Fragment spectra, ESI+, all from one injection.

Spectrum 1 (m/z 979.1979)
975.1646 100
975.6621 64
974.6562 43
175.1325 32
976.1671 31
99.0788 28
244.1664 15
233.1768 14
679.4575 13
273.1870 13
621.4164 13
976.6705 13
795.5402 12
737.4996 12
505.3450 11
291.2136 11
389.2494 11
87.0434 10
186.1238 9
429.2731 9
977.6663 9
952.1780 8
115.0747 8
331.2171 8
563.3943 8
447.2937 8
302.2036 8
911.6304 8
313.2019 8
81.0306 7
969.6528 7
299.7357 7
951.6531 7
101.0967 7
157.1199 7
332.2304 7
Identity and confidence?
Low-mass fragments fit 101.0967 C6H13O+, 87.0434 C4H7O2+. Eluted at 598 s.

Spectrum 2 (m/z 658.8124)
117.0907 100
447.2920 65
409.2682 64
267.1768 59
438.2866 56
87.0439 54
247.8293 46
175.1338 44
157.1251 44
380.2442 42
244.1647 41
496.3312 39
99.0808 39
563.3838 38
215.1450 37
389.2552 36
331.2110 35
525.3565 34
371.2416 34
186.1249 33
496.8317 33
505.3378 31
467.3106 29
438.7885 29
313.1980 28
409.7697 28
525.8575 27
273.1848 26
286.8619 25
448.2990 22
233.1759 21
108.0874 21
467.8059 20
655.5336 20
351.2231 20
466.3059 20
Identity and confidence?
Low-mass fragments fit 99.0808 C6H11O+, 87.0439 C4H7O2+. Eluted at 602 s.

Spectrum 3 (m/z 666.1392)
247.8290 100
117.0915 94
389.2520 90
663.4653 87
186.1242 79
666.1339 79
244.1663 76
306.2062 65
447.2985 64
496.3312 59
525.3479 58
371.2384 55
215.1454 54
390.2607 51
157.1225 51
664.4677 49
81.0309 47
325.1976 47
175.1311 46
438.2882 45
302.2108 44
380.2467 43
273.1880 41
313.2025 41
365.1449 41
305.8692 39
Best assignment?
Likely inorganic or metal-containing ion. A better scan would help confirm this. Eluted at 596 s.

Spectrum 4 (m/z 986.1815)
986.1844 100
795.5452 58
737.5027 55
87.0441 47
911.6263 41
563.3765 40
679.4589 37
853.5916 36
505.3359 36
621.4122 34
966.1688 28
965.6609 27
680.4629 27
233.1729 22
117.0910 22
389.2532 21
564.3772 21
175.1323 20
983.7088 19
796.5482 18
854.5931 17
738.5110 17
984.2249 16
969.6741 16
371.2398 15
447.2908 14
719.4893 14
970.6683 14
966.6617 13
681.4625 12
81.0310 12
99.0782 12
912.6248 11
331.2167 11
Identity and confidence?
Mass differences fit HF to 966.1688. Low-mass fragments fit 117.0910 C6H13O2+, 87.0441 C4H7O2+. Eluted at 604 s.

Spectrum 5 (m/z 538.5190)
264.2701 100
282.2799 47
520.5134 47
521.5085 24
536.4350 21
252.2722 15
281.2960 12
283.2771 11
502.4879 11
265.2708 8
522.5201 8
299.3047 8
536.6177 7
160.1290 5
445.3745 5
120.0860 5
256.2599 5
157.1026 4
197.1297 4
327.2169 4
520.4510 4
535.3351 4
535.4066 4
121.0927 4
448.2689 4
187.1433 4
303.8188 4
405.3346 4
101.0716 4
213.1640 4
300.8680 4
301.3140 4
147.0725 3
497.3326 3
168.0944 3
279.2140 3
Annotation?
Composition C34H68NO3+; not identified further. A better scan would help confirm this. Eluted at 595 s.

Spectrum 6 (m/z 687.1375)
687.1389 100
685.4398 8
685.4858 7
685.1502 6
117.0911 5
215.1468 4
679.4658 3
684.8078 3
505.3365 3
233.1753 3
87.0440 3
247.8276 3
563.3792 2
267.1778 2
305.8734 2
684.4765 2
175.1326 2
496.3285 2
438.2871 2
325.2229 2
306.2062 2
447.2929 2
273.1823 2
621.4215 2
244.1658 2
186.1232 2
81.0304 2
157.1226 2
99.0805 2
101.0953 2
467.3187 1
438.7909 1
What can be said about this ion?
Low-mass fragments fit 157.1226 C9H17O2+, 117.0911 C6H13O2+, 87.0440 C4H7O2+. Eluted at 613 s.

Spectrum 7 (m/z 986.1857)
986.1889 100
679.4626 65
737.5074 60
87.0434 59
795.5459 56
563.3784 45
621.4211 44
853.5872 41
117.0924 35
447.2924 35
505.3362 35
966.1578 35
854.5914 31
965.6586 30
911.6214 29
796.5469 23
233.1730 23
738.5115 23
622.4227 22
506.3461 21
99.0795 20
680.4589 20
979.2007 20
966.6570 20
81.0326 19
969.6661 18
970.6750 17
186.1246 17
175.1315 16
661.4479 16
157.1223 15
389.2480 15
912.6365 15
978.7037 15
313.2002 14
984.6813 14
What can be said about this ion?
Low-mass fragments fit 157.1223 C9H17O2+, 87.0434 C4H7O2+. Eluted at 601 s.

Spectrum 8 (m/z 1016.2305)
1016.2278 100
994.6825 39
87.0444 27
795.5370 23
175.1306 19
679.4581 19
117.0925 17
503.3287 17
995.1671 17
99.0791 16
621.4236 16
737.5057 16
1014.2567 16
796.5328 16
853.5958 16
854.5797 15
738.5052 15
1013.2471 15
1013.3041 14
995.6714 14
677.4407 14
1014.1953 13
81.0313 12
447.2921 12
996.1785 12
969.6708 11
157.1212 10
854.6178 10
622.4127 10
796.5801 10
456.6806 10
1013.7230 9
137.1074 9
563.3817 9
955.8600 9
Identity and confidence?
Low-mass fragments fit 137.1074 C8H13N2+, 87.0444 C4H7O2+. Eluted at 612 s.

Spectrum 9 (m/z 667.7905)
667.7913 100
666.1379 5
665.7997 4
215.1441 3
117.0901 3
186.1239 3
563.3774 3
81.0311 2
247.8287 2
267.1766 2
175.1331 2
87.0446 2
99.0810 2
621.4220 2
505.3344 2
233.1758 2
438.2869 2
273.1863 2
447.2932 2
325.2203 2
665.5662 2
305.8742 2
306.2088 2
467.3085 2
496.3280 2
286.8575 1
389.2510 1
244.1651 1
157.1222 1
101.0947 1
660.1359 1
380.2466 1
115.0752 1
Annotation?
Likely inorganic or metal-containing ion. A better scan would help confirm this. Eluted at 601 s.

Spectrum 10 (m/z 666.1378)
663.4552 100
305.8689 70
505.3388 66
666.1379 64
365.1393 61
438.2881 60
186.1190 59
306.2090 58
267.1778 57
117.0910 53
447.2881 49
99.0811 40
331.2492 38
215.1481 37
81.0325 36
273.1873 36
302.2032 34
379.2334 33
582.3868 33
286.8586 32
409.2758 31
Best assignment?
Likely inorganic or metal-containing ion. A better scan would help confirm this. Eluted at 595 s.

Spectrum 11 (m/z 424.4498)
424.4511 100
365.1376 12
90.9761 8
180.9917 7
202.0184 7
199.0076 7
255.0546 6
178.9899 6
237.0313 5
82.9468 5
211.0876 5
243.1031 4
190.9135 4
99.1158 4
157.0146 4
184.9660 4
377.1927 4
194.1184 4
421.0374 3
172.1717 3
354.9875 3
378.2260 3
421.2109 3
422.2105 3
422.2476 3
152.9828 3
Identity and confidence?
Ion formula probably C28H58NO+. A better scan would help confirm this. Eluted at 596 s.

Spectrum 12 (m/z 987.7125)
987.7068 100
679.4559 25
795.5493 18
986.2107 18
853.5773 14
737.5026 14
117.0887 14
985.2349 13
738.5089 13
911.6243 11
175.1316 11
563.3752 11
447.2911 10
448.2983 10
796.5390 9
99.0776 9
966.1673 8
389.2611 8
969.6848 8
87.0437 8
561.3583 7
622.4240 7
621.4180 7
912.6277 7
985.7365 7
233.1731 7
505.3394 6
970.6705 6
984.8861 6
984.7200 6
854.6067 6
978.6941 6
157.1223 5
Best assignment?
Low-mass fragments fit 157.1223 C9H17O2+, 87.0437 C4H7O2+. Eluted at 598 s.

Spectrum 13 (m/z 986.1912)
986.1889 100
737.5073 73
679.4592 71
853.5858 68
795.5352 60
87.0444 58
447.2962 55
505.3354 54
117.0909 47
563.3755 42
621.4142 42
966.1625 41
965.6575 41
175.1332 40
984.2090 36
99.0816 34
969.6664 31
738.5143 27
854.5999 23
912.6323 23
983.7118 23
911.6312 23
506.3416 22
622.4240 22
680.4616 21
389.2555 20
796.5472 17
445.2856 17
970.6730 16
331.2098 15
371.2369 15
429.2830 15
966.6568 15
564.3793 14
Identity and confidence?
Low-mass fragments fit 117.0909 C6H13O2+, 87.0444 C4H7O2+. Eluted at 601 s.

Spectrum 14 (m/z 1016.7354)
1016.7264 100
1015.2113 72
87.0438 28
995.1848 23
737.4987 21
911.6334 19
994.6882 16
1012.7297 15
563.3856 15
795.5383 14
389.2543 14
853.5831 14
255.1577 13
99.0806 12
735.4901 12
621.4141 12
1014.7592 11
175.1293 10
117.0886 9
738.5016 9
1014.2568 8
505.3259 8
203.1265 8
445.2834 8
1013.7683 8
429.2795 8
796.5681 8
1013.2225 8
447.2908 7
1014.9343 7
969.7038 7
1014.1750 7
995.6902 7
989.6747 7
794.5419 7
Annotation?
Low-mass fragments fit 99.0806 C6H11O+, 87.0438 C4H7O2+. Eluted at 613 s.

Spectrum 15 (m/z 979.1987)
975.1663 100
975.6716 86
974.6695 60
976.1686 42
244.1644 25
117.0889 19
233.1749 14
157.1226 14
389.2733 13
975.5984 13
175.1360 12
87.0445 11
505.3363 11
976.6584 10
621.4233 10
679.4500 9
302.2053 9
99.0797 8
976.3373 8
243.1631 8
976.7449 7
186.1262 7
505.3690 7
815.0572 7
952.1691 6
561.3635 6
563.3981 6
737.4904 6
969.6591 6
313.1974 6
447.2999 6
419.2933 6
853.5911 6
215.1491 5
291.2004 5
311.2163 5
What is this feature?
Low-mass fragments fit 157.1226 C9H17O2+, 87.0445 C4H7O2+. Eluted at 597 s.

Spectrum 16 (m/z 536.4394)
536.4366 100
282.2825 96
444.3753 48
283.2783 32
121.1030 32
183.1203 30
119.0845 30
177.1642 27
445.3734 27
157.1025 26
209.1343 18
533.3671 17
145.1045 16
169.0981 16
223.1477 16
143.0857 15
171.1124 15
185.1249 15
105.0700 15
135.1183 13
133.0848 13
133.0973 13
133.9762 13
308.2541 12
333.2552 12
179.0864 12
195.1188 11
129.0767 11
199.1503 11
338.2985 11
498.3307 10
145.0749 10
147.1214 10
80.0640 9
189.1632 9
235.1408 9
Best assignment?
Mass differences fit C3H9NO2 to 445.3734. Low-mass fragments fit 143.0857 C11H11+, 119.0845 C9H11+, 105.0700 C8H9+. Eluted at 602 s.

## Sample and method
Organism or sample type: Homo sapiens
MS platform: maXis
Study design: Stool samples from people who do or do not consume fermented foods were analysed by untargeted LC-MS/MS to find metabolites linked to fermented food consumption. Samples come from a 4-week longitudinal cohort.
Material: feces
Study: Danone fermentation study
